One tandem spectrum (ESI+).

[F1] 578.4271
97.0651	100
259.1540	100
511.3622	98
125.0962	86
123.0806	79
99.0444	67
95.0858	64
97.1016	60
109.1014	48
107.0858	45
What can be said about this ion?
Best ion formula, uncertain: C28H61NNaO9+. Another ion of the same compound would help confirm this. Eluted at 611 s.
Peak assignments: 95.0858 = C7H11+ | 97.0651 = C6H9O+ | 97.1016 = C7H13+ | 99.0444 = C5H7O2+ | 107.0858 = C8H11+ | 109.1014 = C8H13+ | 259.1540 = C13H23O5+

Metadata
Listed for the study as a whole: environmental samples, Synechococcus
Instrument: Q Exactive
Run details: material: Synechococcus algae extract only; method: positive mode, Q Exactive, MS2 DDA
Study: DOM LCMS Interlab Ring Trial - Lab 2
Keywords: Interlab DOM LCMS ring trial
MassIVE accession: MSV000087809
